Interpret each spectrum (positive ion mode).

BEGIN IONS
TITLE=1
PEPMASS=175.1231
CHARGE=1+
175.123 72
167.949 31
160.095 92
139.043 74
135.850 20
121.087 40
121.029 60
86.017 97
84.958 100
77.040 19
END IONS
Ion formula probably C11H15N2+. A better scan would help confirm this. Some main peaks are unassigned, so the spectrum may be mixed. It comes off at 1017 s.

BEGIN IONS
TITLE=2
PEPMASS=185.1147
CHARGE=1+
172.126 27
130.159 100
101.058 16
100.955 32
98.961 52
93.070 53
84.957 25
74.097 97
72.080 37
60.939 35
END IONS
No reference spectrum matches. No formula scored well. It comes off at 1024 s.

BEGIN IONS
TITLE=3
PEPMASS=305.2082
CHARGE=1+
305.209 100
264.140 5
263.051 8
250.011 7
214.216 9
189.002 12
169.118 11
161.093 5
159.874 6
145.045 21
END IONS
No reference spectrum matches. No formula scored well. It comes off at 1022 s.

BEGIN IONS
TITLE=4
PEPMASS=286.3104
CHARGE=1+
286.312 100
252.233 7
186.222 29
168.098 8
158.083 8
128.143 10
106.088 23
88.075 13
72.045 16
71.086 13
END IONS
Composition C18H40NO+; not identified further. It comes off at 1016 s.

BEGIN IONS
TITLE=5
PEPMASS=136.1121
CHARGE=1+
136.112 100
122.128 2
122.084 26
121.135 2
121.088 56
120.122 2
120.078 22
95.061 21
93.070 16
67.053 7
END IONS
Composition C9H14N+; not identified further. A better scan would help confirm this. It comes off at 1022 s.

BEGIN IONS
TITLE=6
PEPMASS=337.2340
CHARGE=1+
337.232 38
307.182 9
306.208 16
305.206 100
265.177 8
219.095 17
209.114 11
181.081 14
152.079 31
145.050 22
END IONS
Ion formula probably C18H34NaO4+. A better scan would help confirm this. It comes off at 1024 s.

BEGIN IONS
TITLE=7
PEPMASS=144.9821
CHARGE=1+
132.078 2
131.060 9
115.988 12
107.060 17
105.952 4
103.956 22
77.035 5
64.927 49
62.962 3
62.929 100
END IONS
Reads as inorganic or metal-containing ion. Confidence 0.80. It comes off at 1016 s.

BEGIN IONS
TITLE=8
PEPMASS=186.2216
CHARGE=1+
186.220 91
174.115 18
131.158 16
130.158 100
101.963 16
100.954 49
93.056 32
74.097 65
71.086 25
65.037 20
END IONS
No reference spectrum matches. No formula scored well. Neutral losses: C4H8 to 130.158. Fragments with one fitting formula: 130.158 C8H20N+, 74.097 C4H12N+, 71.086 C5H11+. It comes off at 1019 s.

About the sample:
Sample origin: Homo sapiens
Acquired on: 6540 Q-TOF LC/MS
Study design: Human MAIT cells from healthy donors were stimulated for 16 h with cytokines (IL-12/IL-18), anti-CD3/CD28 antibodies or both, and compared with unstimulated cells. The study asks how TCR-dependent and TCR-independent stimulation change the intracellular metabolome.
This injection: time: 16 h; treatment: anti-CD3/CD28 antibodies; material: MAIT cells (CD161+ TCR Va7.2+), intracellular extract
Data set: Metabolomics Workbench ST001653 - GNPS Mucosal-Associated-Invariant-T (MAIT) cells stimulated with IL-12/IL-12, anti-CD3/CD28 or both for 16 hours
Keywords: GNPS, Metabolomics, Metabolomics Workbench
